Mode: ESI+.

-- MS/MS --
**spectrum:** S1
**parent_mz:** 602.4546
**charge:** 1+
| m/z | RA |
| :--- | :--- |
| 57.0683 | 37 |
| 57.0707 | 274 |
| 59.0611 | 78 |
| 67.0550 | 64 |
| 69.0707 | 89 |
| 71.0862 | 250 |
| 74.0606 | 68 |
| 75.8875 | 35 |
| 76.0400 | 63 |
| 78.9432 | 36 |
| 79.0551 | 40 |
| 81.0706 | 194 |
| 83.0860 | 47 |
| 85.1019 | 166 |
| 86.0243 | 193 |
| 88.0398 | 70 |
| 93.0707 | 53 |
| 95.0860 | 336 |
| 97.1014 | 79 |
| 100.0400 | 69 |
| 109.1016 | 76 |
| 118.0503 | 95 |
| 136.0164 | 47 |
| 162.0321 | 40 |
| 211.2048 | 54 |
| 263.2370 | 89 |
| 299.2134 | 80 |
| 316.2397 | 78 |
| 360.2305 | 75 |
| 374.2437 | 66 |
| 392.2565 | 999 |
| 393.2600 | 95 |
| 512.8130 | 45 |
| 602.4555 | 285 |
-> By mass alone: 118.0503 C4H8NO3+, 109.1016 C8H13+, 100.0400 C4H6NO2+, 97.1014 C7H13+, 95.0860 C7H11+, 93.0707 C7H9+, 88.0398 C3H6NO2+, 86.0243 C3H4NO2+, 85.1019 C6H13+, 81.0706 C6H9+, 76.0400 C2H6NO2+, 74.0606 C3H8NO+, 71.0862 C5H11+, 69.0707 C5H9+, 67.0550 C5H7+, 59.0611 C2H7N2+, 57.0707 C4H9+. RT = 9.9 min

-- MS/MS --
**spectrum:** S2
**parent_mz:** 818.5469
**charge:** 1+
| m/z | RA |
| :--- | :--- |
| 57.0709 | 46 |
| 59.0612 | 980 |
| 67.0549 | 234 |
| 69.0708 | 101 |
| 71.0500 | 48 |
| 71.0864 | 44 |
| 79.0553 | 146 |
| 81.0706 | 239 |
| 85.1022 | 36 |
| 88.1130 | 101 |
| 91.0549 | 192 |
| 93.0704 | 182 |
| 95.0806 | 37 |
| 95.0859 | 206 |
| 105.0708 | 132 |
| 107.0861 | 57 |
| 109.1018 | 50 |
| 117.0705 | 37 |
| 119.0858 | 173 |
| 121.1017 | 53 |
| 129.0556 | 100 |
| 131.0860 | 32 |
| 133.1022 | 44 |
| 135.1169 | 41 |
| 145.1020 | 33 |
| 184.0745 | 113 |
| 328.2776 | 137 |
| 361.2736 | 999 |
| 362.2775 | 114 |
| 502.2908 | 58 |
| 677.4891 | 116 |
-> By mass alone: 129.0556 C6H9O3+, 121.1017 C9H13+, 119.0858 C9H11+, 107.0861 C8H11+, 105.0708 C8H9+, 95.0859 C7H11+, 93.0704 C7H9+, 91.0549 C7H7+, 88.1130 C5H14N+, 81.0706 C6H9+, 79.0553 C6H7+, 69.0708 C5H9+, 67.0549 C5H7+, 59.0612 C2H7N2+. RT = 10.0 min

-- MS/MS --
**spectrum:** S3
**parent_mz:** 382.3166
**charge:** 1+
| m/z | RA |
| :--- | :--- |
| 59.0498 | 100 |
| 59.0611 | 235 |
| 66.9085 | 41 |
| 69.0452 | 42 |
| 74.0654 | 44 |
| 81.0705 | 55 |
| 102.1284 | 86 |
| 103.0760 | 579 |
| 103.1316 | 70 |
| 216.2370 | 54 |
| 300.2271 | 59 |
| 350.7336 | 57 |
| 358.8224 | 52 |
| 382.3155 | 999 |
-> By mass alone: 102.1284 C6H16N+, 81.0705 C6H9+, 69.0452 C3H5N2+, 59.0611 C2H7N2+, 59.0498 C3H7O+. Formula candidates: C20H40N5O2+, score 0.20. RT = 10.0 min

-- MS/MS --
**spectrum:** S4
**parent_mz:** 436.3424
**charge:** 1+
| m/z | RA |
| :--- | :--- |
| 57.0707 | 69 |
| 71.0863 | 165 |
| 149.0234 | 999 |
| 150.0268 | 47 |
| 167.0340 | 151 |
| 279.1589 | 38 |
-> C26H46NO4+; most likely C26H42O4 as [M+NH4]+. No structure assigned. Confidence 0.93. RT = 10.1 min.
Chance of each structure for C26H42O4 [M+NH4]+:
Dinonyl phthalate, CCCCCCCCCOC(=O)c1ccccc1C(=O)OCCCCCCCCC, p=0.11
Octyl decyl phthalate, CCCCCCCCCCOC(=O)c1ccccc1C(=O)OCCCCCCCC, p=0.05
1-O-heptyl 2-O-undecyl benzene-1,2-dicarboxylate, CCCCCCCCCCCOC(=O)c1ccccc1C(=O)OCCCCCCC, p=0.04
bis(2-ethylheptyl) benzene-1,2-dicarboxylate, CCCCCC(CC)COC(=O)c1ccccc1C(=O)OCC(CC)CCCCC, p=0.03
other, p=0.77
Fragment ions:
m/z 167.0340 C8H7O4+
m/z 149.0234 C8H5O3+
m/z 71.0863 C5H11+
m/z 57.0707 C4H9+

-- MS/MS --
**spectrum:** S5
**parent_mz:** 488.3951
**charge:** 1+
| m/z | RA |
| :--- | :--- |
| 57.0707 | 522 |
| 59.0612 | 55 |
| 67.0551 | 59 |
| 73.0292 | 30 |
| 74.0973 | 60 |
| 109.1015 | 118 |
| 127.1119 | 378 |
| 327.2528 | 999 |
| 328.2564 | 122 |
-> Ion formula probably C27H54NO6+. RT = 10.1 min.
Fragment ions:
m/z 327.2528 C19H35O4+
m/z 127.1119 C8H15O+
m/z 109.1015 C8H13+
m/z 67.0551 C5H7+
m/z 57.0707 C4H9+

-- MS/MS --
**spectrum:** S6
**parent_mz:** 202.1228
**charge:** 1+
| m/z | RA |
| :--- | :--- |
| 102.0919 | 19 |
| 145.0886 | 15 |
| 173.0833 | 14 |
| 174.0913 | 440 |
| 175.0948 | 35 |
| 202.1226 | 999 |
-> [M+H]+ of C13H15NO; best candidate, uncertain: 6-ethoxy-2,4-dimethylquinoline, CCOc1ccc2nc(C)cc(C)c2c1. Confidence 0.66. RT = 10.1 min.
Chance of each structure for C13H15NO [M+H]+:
6-ethoxy-2,4-dimethylquinoline, CCOc1ccc2nc(C)cc(C)c2c1, p=0.66
other, p=0.34
Fragment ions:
m/z 202.1226 C13H16NO+ (precursor)
m/z 174.0913 C11H12NO+ (loss of C2H4)
m/z 102.0919 C5H12NO+

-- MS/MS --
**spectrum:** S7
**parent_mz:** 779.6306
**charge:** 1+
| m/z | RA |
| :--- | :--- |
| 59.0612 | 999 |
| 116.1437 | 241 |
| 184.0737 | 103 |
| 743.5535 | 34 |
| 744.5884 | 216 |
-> Ion formula probably C49H83N2O5+. This ion alone may not settle the call. Confidence 0.64. RT = 10.1 min.
Fragment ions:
m/z 184.0737 C9H12O4+•
m/z 116.1437 C7H18N+
m/z 59.0612 C2H7N2+

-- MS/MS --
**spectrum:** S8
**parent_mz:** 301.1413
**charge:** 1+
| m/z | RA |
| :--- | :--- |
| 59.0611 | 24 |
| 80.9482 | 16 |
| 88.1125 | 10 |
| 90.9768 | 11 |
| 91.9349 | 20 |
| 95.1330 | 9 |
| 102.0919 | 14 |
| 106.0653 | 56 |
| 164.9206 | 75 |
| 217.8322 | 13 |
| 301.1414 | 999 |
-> By mass alone: 106.0653 C7H8N+, 88.1125 C5H14N+, 59.0611 C2H7N2+. RT = 10.1 min

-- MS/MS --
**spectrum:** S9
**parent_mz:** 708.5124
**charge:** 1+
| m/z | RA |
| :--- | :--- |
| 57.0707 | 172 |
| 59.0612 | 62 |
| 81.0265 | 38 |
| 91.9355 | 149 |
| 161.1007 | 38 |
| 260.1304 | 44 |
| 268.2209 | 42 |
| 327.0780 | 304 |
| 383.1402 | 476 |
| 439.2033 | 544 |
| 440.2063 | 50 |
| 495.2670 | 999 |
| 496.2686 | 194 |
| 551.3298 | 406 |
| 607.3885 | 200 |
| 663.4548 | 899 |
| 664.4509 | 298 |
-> Losses from the precursor: C2H7N to 663.4548. By mass alone: 59.0612 C2H7N2+, 57.0707 C4H9+. RT = 10.2 min

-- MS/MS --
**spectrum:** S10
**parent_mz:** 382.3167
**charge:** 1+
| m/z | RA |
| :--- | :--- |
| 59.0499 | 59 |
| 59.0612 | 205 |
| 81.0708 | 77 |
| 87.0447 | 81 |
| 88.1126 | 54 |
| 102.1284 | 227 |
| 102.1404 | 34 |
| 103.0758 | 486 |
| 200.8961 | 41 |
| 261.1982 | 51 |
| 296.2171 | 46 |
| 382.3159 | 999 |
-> By mass alone: 102.1284 C6H16N+, 88.1126 C5H14N+, 87.0447 C4H7O2+, 81.0708 C6H9+, 59.0612 C2H7N2+, 59.0499 C3H7O+. Formula candidates: C20H40N5O2+, score 0.44. RT = 10.2 min

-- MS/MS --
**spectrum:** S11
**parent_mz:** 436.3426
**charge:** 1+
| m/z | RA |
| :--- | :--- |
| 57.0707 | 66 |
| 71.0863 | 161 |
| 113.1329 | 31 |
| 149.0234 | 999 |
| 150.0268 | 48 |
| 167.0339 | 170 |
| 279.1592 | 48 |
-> C26H46NO4+; most likely C26H42O4 as [M+NH4]+. No structure assigned. Class: Benzene and substituted derivatives. Confidence 0.93. RT = 10.2 min.
Chance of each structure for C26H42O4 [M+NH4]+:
Dinonyl phthalate, CCCCCCCCCOC(=O)c1ccccc1C(=O)OCCCCCCCCC, p=0.11
Octyl decyl phthalate, CCCCCCCCCCOC(=O)c1ccccc1C(=O)OCCCCCCCC, p=0.05
1-O-heptyl 2-O-undecyl benzene-1,2-dicarboxylate, CCCCCCCCCCCOC(=O)c1ccccc1C(=O)OCCCCCCC, p=0.04
bis(2-ethylheptyl) benzene-1,2-dicarboxylate, CCCCCC(CC)COC(=O)c1ccccc1C(=O)OCC(CC)CCCCC, p=0.03
other, p=0.77
Fragment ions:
m/z 279.1592 C16H23O4+
m/z 167.0339 C8H7O4+
m/z 149.0234 C8H5O3+
m/z 71.0863 C5H11+
m/z 57.0707 C4H9+

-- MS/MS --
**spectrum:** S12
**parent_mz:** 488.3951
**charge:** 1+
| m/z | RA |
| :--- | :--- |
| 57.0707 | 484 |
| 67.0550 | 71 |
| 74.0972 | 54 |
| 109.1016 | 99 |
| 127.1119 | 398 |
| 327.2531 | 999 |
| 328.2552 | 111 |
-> Ion formula probably C27H54NO6+. RT = 10.3 min.
Fragment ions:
m/z 327.2531 C19H35O4+
m/z 127.1119 C8H15O+
m/z 109.1016 C8H13+
m/z 67.0550 C5H7+
m/z 57.0707 C4H9+

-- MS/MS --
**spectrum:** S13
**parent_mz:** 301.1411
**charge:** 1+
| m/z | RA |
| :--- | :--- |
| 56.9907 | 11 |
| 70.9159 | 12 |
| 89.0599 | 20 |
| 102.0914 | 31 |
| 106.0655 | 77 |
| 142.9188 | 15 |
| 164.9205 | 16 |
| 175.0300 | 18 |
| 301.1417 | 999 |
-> By mass alone: 106.0655 C7H8N+, 89.0599 C4H9O2+. RT = 10.3 min

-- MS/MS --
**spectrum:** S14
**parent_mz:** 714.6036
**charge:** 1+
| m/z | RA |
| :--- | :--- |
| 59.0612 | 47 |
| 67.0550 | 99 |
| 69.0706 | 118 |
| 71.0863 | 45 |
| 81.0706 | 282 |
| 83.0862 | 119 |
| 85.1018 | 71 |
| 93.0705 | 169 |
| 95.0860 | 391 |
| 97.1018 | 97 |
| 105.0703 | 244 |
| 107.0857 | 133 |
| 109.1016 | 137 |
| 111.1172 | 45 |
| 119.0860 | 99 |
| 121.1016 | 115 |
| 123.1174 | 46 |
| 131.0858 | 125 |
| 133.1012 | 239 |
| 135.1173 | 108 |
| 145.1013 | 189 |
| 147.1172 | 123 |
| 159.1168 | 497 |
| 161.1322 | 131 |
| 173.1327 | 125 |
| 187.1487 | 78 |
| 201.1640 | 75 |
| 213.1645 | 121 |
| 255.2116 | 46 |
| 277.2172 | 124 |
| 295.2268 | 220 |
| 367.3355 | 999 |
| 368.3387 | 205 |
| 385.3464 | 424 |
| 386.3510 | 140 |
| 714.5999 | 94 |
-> C45H80NO5+; most likely C45H76O5 as [M+NH4]+. No structure assigned. Confidence 0.82. RT = 10.3 min.
Fragment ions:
m/z 714.5999 C45H80NO5+ (precursor)
m/z 385.3464 C27H45O+
m/z 367.3355 C27H43+
m/z 295.2268 C18H31O3+
m/z 277.2172 C18H29O2+
m/z 255.2116 C19H27+
m/z 213.1645 C16H21+
m/z 201.1640 C15H21+
m/z 187.1487 C14H19+
m/z 173.1327 C13H17+
m/z 161.1322 C12H17+
m/z 159.1168 C12H15+
m/z 147.1172 C11H15+
m/z 145.1013 C11H13+
m/z 135.1173 C10H15+
m/z 133.1012 C10H13+
m/z 131.0858 C10H11+
m/z 123.1174 C9H15+
m/z 121.1016 C9H13+
m/z 119.0860 C9H11+
m/z 111.1172 C8H15+
m/z 109.1016 C8H13+
m/z 107.0857 C8H11+
m/z 105.0703 C8H9+
m/z 97.1018 C7H13+
m/z 95.0860 C7H11+
m/z 93.0705 C7H9+
m/z 85.1018 C6H13+
m/z 83.0862 C6H11+
m/z 81.0706 C6H9+
m/z 71.0863 C5H11+
m/z 69.0706 C5H9+
m/z 67.0550 C5H7+

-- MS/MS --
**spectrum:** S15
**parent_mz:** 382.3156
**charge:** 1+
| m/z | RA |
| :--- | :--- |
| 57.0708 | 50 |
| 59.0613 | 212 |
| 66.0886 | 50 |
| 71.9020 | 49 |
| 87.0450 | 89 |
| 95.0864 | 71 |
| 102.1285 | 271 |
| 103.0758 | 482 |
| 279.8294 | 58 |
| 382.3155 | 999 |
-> By mass alone: 102.1285 C6H16N+, 95.0864 C7H11+, 87.0450 C4H7O2+, 59.0613 C2H7N2+, 57.0708 C4H9+. RT = 10.3 min

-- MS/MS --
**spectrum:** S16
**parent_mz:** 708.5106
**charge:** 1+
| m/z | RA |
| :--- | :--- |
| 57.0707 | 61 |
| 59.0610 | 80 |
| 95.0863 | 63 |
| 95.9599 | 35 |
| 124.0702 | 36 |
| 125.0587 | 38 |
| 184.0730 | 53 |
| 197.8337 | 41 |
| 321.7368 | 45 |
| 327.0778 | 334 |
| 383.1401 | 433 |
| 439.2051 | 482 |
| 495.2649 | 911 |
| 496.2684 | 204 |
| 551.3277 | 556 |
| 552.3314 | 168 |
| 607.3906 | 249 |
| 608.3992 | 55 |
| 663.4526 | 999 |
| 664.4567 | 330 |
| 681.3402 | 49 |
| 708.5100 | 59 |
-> Losses from the precursor: C2H7N to 663.4526. By mass alone: 95.0863 C7H11+, 59.0610 C2H7N2+, 57.0707 C4H9+. RT = 10.4 min

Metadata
Sample origin: Homo sapiens
Study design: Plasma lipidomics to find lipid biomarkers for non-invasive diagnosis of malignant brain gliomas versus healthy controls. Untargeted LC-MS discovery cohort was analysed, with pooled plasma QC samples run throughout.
Extract: chloroform/methanol (2:1)
Material: plasma
Project: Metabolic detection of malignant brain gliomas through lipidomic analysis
